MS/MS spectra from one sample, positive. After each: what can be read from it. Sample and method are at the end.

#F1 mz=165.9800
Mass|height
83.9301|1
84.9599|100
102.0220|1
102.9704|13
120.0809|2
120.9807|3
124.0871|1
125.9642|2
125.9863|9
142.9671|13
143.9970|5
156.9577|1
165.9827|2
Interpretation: Reads as inorganic or metal-containing ion. Estimated probability 0.80. Observed at 120 s.

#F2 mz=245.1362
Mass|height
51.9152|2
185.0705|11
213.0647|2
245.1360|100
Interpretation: Composition C10H22NaO5+; not identified further. Another ion of the same compound would help confirm this. Observed at 121 s.

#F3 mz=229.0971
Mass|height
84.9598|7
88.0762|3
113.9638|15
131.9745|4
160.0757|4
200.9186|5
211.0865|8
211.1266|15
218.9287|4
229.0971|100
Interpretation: Composition C13H13N2O2+; not identified further. A better scan would help confirm this. Observed at 120 s.

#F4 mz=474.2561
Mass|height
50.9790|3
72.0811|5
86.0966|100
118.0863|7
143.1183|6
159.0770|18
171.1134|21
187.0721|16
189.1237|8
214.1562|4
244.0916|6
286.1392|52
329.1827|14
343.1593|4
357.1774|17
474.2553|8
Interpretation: Tentatively CC(C)CC(N)C(=O)NC(C)C(=O)NCC(=O)NC(CC(=O)O)C(=O)NC(C(=O)O)C(C)C or a related isomer (C20H35N5O8, [M+H]+). Estimated probability 0.51. Observed at 122 s.
Fragment ions: m/z 474.2553 C20H36N5O8+ (precursor); m/z 357.1774 C15H25N4O6+; m/z 329.1827 C14H25N4O5+; m/z 286.1392 C12H20N3O5+; m/z 189.1237 C8H17N2O3+; m/z 187.0721 C7H11N2O4+; m/z 171.1134 C8H15N2O2+; m/z 159.0770 C6H11N2O3+; m/z 143.1183 C7H15N2O+; m/z 118.0863 C5H12NO2+; m/z 86.0966 C5H12N+; m/z 72.0811 C4H10N+

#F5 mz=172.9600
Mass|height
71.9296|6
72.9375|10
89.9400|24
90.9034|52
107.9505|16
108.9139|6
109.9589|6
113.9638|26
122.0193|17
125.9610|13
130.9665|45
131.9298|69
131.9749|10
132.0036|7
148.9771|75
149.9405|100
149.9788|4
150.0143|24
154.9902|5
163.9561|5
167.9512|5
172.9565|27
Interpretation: Reads as inorganic or metal-containing ion. Estimated probability 0.80. Observed at 119 s.

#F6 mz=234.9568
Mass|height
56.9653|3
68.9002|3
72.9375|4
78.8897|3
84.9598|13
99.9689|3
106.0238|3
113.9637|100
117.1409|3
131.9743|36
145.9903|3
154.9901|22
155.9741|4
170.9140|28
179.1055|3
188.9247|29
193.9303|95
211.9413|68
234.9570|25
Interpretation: Reads as inorganic or metal-containing ion. Estimated probability 0.80. Observed at 121 s.

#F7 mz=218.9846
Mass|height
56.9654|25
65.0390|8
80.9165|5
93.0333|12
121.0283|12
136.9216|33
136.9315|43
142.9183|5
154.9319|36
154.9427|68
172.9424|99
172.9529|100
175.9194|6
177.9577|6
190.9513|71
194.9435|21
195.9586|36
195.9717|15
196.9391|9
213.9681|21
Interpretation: Reads as inorganic or metal-containing ion. Estimated probability 0.80. Observed at 124 s.

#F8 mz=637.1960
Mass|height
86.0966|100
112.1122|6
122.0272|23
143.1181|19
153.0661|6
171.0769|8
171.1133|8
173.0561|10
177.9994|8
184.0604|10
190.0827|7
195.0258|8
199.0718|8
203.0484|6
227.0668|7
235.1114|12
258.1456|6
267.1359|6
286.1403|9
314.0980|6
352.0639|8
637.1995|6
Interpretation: Likely formula C23H36N6O11S2 ([M+H]+, ion C23H37N6O11S2+). Estimated probability 0.79. Observed at 123 s.
Fragment ions: m/z 637.1995 C23H37N6O11S2+ (precursor); m/z 352.0639 C11H18N3O6S2+; m/z 314.0980 C12H16N3O7+; m/z 267.1359 C14H15N6+; m/z 258.1456 C11H20N3O4+; m/z 190.0827 C6H12N3O4+; m/z 184.0604 C8H10NO4+; m/z 173.0561 C6H9N2O4+; m/z 171.1133 C8H15N2O2+; m/z 171.0769 C7H11N2O3+; m/z 153.0661 C7H9N2O2+; m/z 143.1181 C7H15N2O+; m/z 122.0272 C3H8NO2S+; m/z 112.1122 C7H14N+; m/z 86.0966 C5H12N+

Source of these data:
Species: Mus musculus
Mass spectrometer: Q Exactive
Treatment: control (no sleep deprivation)
Extract: methanol-water (4:1)
Method: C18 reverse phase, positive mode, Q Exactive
Health: healthy
Material: serum
Strain: C57BL/6N
Data set: ONR Primary - plasma
Keywords: sleep, GNPS, plasma, metabolomics
